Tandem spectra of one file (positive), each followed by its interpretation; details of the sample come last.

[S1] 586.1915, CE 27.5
308.0925	4% "C18H14NO4+"
322.0710	10% "C18H12NO5+"
324.0866	5% "C18H14NO5+"
336.0858	2% "C19H14NO5+"
364.1173	7% "C21H18NO5+"
406.1291	2% "C23H20NO6+ loss of C6H12O6"
424.1389	44% "C23H22NO7+ loss of C6H10O5"
558.1999	3%
586.1921	100% "precursor"
Result: Ion formula probably C29H32NO12+. (p = 0.51).

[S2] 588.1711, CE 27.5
121.0650	10% "C8H9O+"
145.0284	20% "C9H5O2+"
177.0546	38% "C10H9O3+"
296.0905	5%
310.0707	27% "C17H12NO5+"
314.1384	15% "C18H20NO4+"
325.0943	100% "C18H15NO5+•"
334.1076	5% "C20H16NO4+"
340.1179	76% "C19H18NO5+"
412.1605	5%
544.1813	10% "C27H30NO11+ loss of CO2"
588.1705	60% "precursor"
Result: C28H30NO13+; most likely C28H29NO13 as [M+H]+. No structure assigned. (p = 0.86).

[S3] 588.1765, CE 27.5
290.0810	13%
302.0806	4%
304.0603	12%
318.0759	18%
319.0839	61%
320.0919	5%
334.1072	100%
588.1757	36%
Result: Formula candidates: C34H26N3O7+ 0.18. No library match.

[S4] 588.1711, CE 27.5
121.0650	10% "C8H9O+"
145.0284	20% "C9H5O2+"
177.0546	38% "C10H9O3+"
296.0905	5%
310.0707	27% "C17H12NO5+"
314.1384	15% "C18H20NO4+"
325.0943	100% "C18H15NO5+•"
334.1076	5% "C20H16NO4+"
340.1179	76% "C19H18NO5+"
412.1605	5%
544.1813	10% "C27H30NO11+ loss of CO2"
588.1705	60% "precursor"
Result: C28H30NO13+; most likely C28H29NO13 as [M+H]+. No structure assigned. (p = 0.86).

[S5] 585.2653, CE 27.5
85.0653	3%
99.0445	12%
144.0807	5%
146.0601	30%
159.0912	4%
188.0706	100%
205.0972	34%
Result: Formula candidates: C27H41N2O12+ 0.51. The first would be C27H37NO12 as [M+NH4]+. Assuming C27H41N2O12+: assigned ions: 205.0972 C11H13N2O2+, 188.0706 C11H10NO2+, 159.0912 C10H11N2+, 146.0601 C9H8NO+, 144.0807 C10H10N+, 99.0445 C5H7O2+. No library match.

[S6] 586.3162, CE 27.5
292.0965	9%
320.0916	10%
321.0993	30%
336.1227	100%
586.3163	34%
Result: Formula candidates: C36H44NO6+ 0.57. Assuming C36H44NO6+: assigned ions: 336.1227 C20H18NO4+, 320.0916 C19H14NO4+, 292.0965 C18H14NO3+. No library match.

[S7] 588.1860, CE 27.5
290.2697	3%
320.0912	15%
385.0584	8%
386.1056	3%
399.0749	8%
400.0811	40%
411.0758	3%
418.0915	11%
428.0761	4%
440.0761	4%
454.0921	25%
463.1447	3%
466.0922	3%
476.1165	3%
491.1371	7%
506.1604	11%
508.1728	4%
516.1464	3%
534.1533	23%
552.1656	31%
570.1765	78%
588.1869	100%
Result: Mass differences fit H2O to 570.1765, 2 H2O to 552.1656, 3 H2O to 534.1533. No confident formula. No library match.

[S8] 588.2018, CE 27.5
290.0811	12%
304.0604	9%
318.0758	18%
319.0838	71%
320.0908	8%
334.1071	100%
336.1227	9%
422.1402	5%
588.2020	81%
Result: Formula candidates: C36H30NO7+ 0.31. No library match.

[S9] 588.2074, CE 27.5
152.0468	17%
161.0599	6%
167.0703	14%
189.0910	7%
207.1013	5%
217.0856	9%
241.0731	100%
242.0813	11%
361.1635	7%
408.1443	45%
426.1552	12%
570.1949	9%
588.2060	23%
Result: Mass differences fit C6H10O5 to 426.1552, C6H12O6 to 408.1443. Formula candidates: C29H34NO12+ 0.89. Assuming C29H34NO12+: fragments: 426.1552 C23H24NO7+, 408.1443 C23H22NO6+, 361.1635 C20H25O6+, 242.0813 C14H12NO3+, 217.0856 C13H13O3+, 207.1013 C12H15O3+, 189.0910 C12H13O2+, 167.0703 C9H11O3+, 161.0599 C10H9O2+. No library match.

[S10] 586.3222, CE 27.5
109.1016	10% "C8H13+"
127.1119	5% "C8H15O+"
149.0599	6% "C9H9O2+"
175.0392	8% "C10H7O3+"
177.0544	4% "C10H9O3+"
189.0910	12% "C12H13O2+"
193.0495	21% "C10H9O4+"
207.0656	4%
231.1017	19% "C14H15O3+"
249.1119	100% "C14H17O4+"
269.1536	8% "C18H21O2+"
287.1638	8% "C18H23O3+"
297.1478	4% "C19H21O3+"
315.1583	11% "C19H23O4+"
319.0845	12% "C19H13NO4+•"
320.0912	15% "C19H14NO4+"
333.1687	5% "C19H25O5+"
334.1065	21%
336.1229	11%
343.2264	5% "C22H31O3+"
371.2215	17%
389.2319	14% "C23H33O5+ loss of C6H15NO6"
Result: Ion formula probably C29H48NO11+. (p = 0.63).

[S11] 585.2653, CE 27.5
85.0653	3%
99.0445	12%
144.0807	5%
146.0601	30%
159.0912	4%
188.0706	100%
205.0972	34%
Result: Formula candidates: C27H41N2O12+ 0.51. The first would be C27H37NO12 as [M+NH4]+. Assuming C27H41N2O12+: peaks explained: 205.0972 C11H13N2O2+, 188.0706 C11H10NO2+, 159.0912 C10H11N2+, 146.0601 C9H8NO+, 144.0807 C10H10N+, 99.0445 C5H7O2+. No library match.

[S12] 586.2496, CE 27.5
93.0342	18% "C6H5O+"
93.0705	6% "C7H9+"
105.0703	5% "C8H9+"
106.0417	18% "C7H6O+•"
107.0858	3%
121.0651	31% "C8H9O+"
125.0600	11% "C7H9O2+"
133.0287	6% "C8H5O2+"
137.0598	8% "C8H9O2+"
149.0598	77% "C9H9O2+"
153.0910	17% "C9H13O2+"
161.0598	13% "C10H9O2+"
163.1125	9% "C11H15O+"
169.0857	13% "C9H13O3+"
177.0546	40% "C10H9O3+"
181.0859	29% "C10H13O3+"
191.0703	19% "C11H11O3+"
193.0857	7% "C11H13O3+"
209.0810	100% "C11H13O4+"
227.1272	9% "C12H19O4+"
338.1016	7%
371.1709	5% "C18H27O8+"
Result: Tentatively Citrusin B, COc1cc(C(O)C(CO)Oc2c(OC)cc(C=CCO)cc2OC)ccc1OC1OC(CO)C(O)C(O)C1O or a related isomer (C27H36O13, [M+NH4]+). (p = 0.52).
Chance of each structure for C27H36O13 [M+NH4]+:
Citrusin B, COc1cc(C(O)C(CO)Oc2c(OC)cc(C=CCO)cc2OC)ccc1OC1OC(CO)C(O)C(O)C1O 0.29
Guaiacylglycerol beta-sinapyl ether 7-O-glucoside, COc1cc(C(OC2OC(CO)C(O)C(O)C2O)C(CO)Oc2c(OC)cc(C=CCO)cc2OC)ccc1O 0.11
COc1cc(C(O)C(CO)Oc2c(OC)cc(C=CCOC3OC(CO)C(O)C(O)C3O)cc2OC)ccc1O 0.03
not listed 0.57

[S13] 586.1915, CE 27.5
308.0925	4% "C18H14NO4+"
322.0710	10% "C18H12NO5+"
324.0866	5% "C18H14NO5+"
336.0858	2% "C19H14NO5+"
364.1173	7% "C21H18NO5+"
406.1291	2% "C23H20NO6+ loss of C6H12O6"
424.1389	44% "C23H22NO7+ loss of C6H10O5"
558.1999	3%
586.1921	100% "precursor"
Result: Ion formula probably C29H32NO12+. (p = 0.51).

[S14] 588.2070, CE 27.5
85.0291	8% "C4H5O2+"
113.0233	4%
117.0339	7% "C8H5O+"
121.0651	24% "C8H9O+"
127.0391	4% "C6H7O3+"
145.0285	45% "C9H5O2+"
177.0547	100% "C10H9O3+"
310.0706	15% "C17H12NO5+"
314.1384	43% "C18H20NO4+"
325.0944	46% "C18H15NO5+•"
334.1079	5% "C20H16NO4+"
340.1179	39% "C19H18NO5+"
412.1599	10% "C19H26NO9+ loss of C10H8O3"
544.1826	6% "C27H30NO11+ loss of C2H4O"
Result: Ion formula probably C29H34NO12+. (p = 0.74).

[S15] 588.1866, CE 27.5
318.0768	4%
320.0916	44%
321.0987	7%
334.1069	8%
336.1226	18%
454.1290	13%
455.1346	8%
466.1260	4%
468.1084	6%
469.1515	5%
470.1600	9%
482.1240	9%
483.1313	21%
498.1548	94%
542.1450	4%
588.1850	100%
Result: Formula candidates: C32H30NO10+ 0.58. Assuming C32H30NO10+: peaks explained: 498.1548 C29H24NO7+, 482.1240 C28H20NO7+, 470.1600 C28H24NO6+, 469.1515 C25H25O9+, 468.1084 C27H18NO7+, 455.1346 C24H23O9+, 454.1290 C27H20NO6+, 336.1226 C20H18NO4+, 334.1069 C20H16NO4+, 320.0916 C19H14NO4+, 318.0768 C19H12NO4+. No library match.

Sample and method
Organism listed for the study: Coptis chinensis
MS platform: Q Exactive
Dataset: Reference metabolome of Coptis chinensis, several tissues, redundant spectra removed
